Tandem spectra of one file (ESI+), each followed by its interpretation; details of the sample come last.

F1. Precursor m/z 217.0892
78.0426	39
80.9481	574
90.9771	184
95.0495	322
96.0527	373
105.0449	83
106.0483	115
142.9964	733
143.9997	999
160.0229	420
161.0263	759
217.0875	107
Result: Neutral losses: C4H8 to 161.0263. Low-mass fragments fit 95.0495 C6H7O+. RT = 1.9 min Collision energy 30.

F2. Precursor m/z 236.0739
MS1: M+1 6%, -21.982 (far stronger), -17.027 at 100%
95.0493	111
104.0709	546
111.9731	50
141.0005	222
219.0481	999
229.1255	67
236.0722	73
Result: Neutral losses: NH3 to 219.0481. Low-mass fragments fit 104.0709 C4H10NO2+, 95.0493 C6H7O+. RT = 1.9 min Collision energy 30.

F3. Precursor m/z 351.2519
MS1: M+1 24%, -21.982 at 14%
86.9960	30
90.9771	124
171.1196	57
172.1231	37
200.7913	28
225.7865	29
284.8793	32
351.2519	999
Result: The ion is C19H36NaO4+. This ion alone may not settle the call. RT = 1.9 min Collision energy 30.

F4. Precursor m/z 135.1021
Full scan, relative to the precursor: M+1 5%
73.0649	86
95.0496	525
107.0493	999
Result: The ion is C6H15O3+. A better scan would help confirm this. Much of the strong signal is not assigned to this ion. RT = 1.9 min Collision energy 30.

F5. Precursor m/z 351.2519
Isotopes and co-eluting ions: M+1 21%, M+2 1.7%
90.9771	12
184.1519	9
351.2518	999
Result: The ion is C19H36NaO4+. This ion alone may not settle the call. RT = 2.0 min Collision energy 30.

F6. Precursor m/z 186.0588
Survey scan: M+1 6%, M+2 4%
93.0576	13	C6H7N+•
106.0656	58	C7H8N+
168.0482	20	C8H10NOS+
186.0589	999	precursor
Result: Tentative composition C8H12NO2S+. This spectrum alone may not be enough to confirm it. RT = 1.9 min Collision energy 30.

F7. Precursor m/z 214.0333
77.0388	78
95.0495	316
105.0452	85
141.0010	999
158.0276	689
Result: Unknown. The spectrum may be mixed. RT = 1.9 min Collision energy 30.

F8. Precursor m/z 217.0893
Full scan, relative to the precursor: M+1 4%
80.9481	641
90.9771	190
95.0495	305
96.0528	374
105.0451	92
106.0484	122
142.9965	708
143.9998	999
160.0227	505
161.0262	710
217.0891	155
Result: Neutral losses: C4H8 to 161.0262. Low-mass fragments fit 95.0495 C6H7O+. RT = 2.0 min Collision energy 30.

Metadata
Species: Homo sapiens
Instrument: Thermo Q Exactive Plus Orbitrap
Study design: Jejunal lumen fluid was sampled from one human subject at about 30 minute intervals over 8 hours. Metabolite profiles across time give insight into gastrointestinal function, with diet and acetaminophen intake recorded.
Time: time point 14
Method: CSH, positive mode
Material: jejunum lumen supernatant
Sample: factor: Time point 14
Title: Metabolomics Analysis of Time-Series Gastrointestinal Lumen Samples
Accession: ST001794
